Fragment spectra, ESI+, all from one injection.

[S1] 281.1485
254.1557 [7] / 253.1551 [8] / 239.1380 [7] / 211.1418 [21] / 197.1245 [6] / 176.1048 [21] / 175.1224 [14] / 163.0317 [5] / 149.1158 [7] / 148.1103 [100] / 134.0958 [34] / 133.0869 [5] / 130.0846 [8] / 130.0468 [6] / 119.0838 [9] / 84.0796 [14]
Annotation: C14H21N2O4+; most likely C14H20N2O4 as [M+H]+. No structure assigned. Estimated probability 0.81. Retention 3.6 min.
Assigned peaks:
- 239.1380: C12H19N2O3+ loss of C2H2O
- 211.1418: C11H19N2O2+ loss of C3H2O2
- 176.1048: C11H14NO+
- 175.1224: C11H15N2+
- 148.1103: C10H14N+
- 134.0958: C9H12N+
- 130.0846: C6H12NO2+
- 119.0838: C9H11+
- 84.0796: C5H10N+
Ranked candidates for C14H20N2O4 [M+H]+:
- CC(=O)NC(CCCCn1c(C)ccc1C=O)C(=O)O (in silico) (0.17)
- none of these (0.83)

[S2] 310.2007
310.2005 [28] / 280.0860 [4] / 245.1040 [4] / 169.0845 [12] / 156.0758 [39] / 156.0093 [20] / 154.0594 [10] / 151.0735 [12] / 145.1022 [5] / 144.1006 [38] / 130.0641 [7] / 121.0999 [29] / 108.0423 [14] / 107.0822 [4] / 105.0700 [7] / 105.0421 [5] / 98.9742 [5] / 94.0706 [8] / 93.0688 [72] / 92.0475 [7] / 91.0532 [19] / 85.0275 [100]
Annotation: Tentatively the lipid CAR 10:3 (C17H27NO4, [M+H]+). Estimated probability 0.60. Retention 3.8 min.
Assigned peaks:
- 310.2005: C17H28NO4+ (precursor)
- 169.0845: C9H13O3+
- 151.0735: C9H11O2+
- 144.1006: C7H14NO2+
- 130.0641: C9H8N+
- 121.0999: C9H13+
- 108.0423: C6H6NO+
- 105.0700: C8H9+
- 93.0688: C7H9+
- 92.0475: C6H6N+
- 91.0532: C7H7+
- 85.0275: C4H5O2+

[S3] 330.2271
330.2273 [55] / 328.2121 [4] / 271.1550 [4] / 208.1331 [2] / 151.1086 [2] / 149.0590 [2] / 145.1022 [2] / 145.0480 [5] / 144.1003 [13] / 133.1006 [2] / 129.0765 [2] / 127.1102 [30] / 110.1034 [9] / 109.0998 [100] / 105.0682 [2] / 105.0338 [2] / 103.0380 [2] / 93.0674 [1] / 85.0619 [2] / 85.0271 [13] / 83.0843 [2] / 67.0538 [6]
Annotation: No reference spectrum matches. Ranked ion formulas (unconfirmed): C17H32NO5+ (score 0.62, explains 72%). The first would be C17H31NO5 as [M+H]+. Assuming C17H32NO5+: fragments: 145.0480 C6H9O4+, 144.1003 C7H14NO2+, 127.1102 C8H15O+, 109.0998 C8H13+, 85.0271 C4H5O2+, 67.0538 C5H7+. Retention 3.8 min.

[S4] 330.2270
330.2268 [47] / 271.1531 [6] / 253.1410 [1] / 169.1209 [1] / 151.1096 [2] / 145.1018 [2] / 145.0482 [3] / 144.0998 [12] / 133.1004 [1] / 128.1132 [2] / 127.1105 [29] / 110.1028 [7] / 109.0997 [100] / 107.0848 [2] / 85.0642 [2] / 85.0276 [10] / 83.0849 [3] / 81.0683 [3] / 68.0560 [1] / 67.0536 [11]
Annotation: C17H32NO5+; most likely C17H31NO5 as [M+H]+. No structure assigned. Estimated probability 0.89. Retention 3.8 min.
Assigned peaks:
- 330.2268: C17H32NO5+ (precursor)
- 271.1531: C14H23O5+ loss of C3H9N
- 144.0998: C7H14NO2+
- 127.1105: C8H15O+
- 109.0997: C8H13+
- 85.0276: C4H5O2+
- 67.0536: C5H7+

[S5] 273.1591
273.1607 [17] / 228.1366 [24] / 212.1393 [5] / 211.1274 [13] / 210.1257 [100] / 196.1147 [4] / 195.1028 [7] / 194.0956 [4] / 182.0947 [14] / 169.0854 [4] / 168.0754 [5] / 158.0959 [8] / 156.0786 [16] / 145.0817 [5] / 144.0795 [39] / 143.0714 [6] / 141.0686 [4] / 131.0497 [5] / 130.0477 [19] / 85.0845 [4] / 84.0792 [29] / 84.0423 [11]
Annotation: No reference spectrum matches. Ranked ion formulas (unconfirmed): C16H21N2O2+ (score 0.82, explains 63%). The first would be C16H20N2O2 as [M+H]+. Assuming C16H21N2O2+: assigned ions: 228.1366 C15H18NO+, 210.1257 C15H16N+, 182.0947 C13H12N+, 158.0959 C11H12N+, 156.0786 C11H10N+, 144.0795 C10H10N+, 84.0792 C5H10N+. Losses from the precursor: CH3NO to 228.1366, C3H9NO2 to 182.0947. Retention 3.9 min.

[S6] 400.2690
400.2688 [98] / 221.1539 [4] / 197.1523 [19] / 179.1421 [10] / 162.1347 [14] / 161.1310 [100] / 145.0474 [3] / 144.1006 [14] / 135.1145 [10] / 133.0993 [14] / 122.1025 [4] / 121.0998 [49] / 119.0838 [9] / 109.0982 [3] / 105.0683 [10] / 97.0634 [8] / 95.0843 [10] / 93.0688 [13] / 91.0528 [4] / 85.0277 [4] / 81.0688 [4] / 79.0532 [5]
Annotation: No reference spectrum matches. Ranked ion formulas (unconfirmed): C21H38NO6+ (score 0.68, explains 86%). Assuming C21H38NO6+: assigned ions: 197.1523 C12H21O2+, 179.1421 C12H19O+, 161.1310 C12H17+, 135.1145 C10H15+, 133.0993 C10H13+, 121.0998 C9H13+, 119.0838 C9H11+, 105.0683 C8H9+, 97.0634 C6H9O+, 95.0843 C7H11+, 93.0688 C7H9+, 91.0528 C7H7+, 85.0277 C4H5O2+, 81.0688 C6H9+, 79.0532 C6H7+. Retention 3.9 min.

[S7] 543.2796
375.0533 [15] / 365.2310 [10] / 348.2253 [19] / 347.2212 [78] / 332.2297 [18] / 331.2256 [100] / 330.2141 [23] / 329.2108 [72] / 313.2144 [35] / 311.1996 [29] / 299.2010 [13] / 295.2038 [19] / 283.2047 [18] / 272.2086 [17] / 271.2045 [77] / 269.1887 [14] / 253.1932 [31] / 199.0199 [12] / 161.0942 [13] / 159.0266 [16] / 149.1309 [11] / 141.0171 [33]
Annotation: C27H43O11+; most likely C27H42O11 as [M+H]+. No structure assigned. Estimated probability 0.74. Retention 3.9 min.
Assigned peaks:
- 365.2310: C21H33O5+
- 331.2256: C21H31O3+
- 313.2144: C21H29O2+
- 295.2038: C21H27O+
- 283.2047: C20H27O+
- 271.2045: C19H27O+
- 269.1887: C19H25O+
- 253.1932: C19H25+
- 161.0942: C11H13O+
- 159.0266: C6H7O5+
- 149.1309: C11H17+
- 141.0171: C6H5O4+
Ranked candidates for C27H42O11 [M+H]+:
- Cortolone-3-glucuronide, CC12CC(OC3OC(C(=O)O)C(O)C(O)C3O)CCC1CCC1C2C(=O)CC2(C)C1CCC2(O)C(O)CO (0.27)
- CC12CCC(O)CC1CCC1C2C(O)CC2(C)C1CCC2(O)C(=O)COC1OC(C(=O)O)C(O)C(O)C1O (0.10)
- CC12CCC(OC3OC(C(=O)O)C(O)C(O)C3O)CC1CCC1C2C(=O)CC2(C)C1CCC2(O)C(O)CO (0.09)
- CC12CCC(O)CC1CCC1C2C(=O)CC2(C)C1CCC2(OC(=O)C(O)C(O)C(O)C(O)CO)C(=O)CO (0.05)
- none of these (0.49)

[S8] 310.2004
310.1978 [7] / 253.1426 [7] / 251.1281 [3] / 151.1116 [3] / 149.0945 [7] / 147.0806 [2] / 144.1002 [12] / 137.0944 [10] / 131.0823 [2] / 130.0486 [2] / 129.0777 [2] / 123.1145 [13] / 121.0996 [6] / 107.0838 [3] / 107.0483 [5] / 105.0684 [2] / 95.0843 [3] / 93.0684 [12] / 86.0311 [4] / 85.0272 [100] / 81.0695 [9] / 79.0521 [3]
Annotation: Tentatively the lipid CAR 10:3 (C17H27NO4, [M+H]+). Estimated probability 0.61. Retention 4.0 min.
Assigned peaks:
- 310.1978: C17H28NO4+ (precursor)
- 253.1426: C14H21O4+ loss of C3H7N
- 149.0945: C10H13O+
- 144.1002: C7H14NO2+
- 137.0944: C9H13O+
- 123.1145: C9H15+
- 121.0996: C9H13+
- 107.0483: C7H7O+
- 93.0684: C7H9+
- 85.0272: C4H5O2+
- 81.0695: C6H9+

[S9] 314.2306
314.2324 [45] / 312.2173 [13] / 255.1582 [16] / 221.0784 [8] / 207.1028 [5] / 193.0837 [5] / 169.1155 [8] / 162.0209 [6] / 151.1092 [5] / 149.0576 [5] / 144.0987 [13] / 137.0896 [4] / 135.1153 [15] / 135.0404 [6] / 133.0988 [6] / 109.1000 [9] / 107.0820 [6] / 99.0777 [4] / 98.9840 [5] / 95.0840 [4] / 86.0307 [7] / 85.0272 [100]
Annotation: The ion is C17H32NO4+. A better scan would help confirm this. Estimated probability 0.97. Retention 4.3 min.
Assigned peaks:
- 314.2324: C17H32NO4+ (precursor)
- 255.1582: C14H23O4+ loss of C3H9N
- 151.1092: C10H15O+
- 149.0576: C9H9O2+
- 135.1153: C10H15+
- 133.0988: C10H13+
- 109.1000: C8H13+
- 95.0840: C7H11+
- 85.0272: C4H5O2+

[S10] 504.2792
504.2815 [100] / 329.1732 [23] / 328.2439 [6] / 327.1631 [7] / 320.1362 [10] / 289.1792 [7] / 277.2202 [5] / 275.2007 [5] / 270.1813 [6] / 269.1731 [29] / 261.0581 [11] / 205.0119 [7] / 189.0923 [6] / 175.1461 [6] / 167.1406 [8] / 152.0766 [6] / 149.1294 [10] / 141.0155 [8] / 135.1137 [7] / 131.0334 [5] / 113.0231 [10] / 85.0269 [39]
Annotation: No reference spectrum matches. Formula: undetermined. Losses from the precursor: C6H8O6 to 328.2439. Small ions: 113.0231 C5H5O3+, 85.0269 C4H5O2+. Retention 4.5 min.

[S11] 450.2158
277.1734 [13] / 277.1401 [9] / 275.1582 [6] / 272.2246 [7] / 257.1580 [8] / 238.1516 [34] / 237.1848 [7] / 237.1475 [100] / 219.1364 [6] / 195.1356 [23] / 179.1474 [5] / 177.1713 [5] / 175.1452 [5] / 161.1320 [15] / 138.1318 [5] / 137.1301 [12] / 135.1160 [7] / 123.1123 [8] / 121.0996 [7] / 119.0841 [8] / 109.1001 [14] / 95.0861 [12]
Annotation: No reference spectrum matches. Formula: undetermined. Small ions: 135.1160 C10H15+, 121.0996 C9H13+, 119.0841 C9H11+, 109.1001 C8H13+. Retention 4.5 min.

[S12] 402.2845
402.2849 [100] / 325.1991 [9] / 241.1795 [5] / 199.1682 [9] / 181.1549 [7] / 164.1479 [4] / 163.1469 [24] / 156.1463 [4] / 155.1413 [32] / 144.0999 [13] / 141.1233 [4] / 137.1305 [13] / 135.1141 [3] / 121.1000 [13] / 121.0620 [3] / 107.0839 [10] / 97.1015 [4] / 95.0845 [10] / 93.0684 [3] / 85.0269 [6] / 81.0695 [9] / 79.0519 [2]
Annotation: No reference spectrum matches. Formula: undetermined. Small ions: 163.1469 C12H19+, 137.1305 C10H17+, 121.1000 C9H13+, 107.0839 C8H11+, 95.0845 C7H11+, 93.0684 C7H9+, 85.0269 C4H5O2+, 81.0695 C6H9+. Retention 4.5 min.

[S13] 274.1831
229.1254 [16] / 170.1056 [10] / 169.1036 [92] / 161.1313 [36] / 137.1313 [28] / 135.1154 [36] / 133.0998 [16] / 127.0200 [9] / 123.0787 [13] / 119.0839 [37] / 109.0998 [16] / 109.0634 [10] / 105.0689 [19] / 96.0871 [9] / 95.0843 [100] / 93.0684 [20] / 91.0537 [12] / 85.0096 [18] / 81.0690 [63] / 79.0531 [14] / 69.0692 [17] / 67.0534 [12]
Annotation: Tentative composition C14H28NO2S+. Estimated probability 0.76. Retention 4.7 min.
Assigned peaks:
- 169.1036: C10H17S+
- 161.1313: C12H17+
- 137.1313: C10H17+
- 135.1154: C10H15+
- 133.0998: C10H13+
- 127.0200: C6H7OS+
- 123.0787: C8H11O+
- 119.0839: C9H11+
- 109.0998: C8H13+
- 109.0634: C7H9O+
- 105.0689: C8H9+
- 95.0843: C7H11+
- 93.0684: C7H9+
- 91.0537: C7H7+
- 85.0096: C4H5S+
- 81.0690: C6H9+
- 79.0531: C6H7+
- 69.0692: C5H9+
- 67.0534: C5H7+

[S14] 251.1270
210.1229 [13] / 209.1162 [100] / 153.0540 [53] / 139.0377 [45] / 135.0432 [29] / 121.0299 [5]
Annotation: C14H19O4+; most likely C14H18O4 as [M+H]+. No structure assigned. Estimated probability 0.79. Retention 4.7 min.
Assigned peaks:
- 210.1229: C12H18O3+•
- 209.1162: C12H17O3+ loss of C2H2O
- 153.0540: C8H9O3+ loss of C6H10O
- 139.0377: C7H7O3+
- 135.0432: C8H7O2+

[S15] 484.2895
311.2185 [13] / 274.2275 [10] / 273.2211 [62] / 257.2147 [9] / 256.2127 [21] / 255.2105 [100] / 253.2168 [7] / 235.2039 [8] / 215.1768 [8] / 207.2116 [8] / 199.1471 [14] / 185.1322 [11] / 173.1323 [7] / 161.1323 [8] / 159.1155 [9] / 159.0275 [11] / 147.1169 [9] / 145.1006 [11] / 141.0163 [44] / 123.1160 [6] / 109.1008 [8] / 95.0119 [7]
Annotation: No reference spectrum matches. Formula: undetermined. Small ions: 159.1155 C12H15+, 145.1006 C11H13+, 123.1160 C9H15+, 109.1008 C8H13+, 95.0119 C5H3O2+. Retention 4.8 min.

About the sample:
Source: Homo sapiens
MS platform: maXis
Sample: treatment: shipping simulation; material: urine
Title: Urine Storage Study 5.16.22
Repository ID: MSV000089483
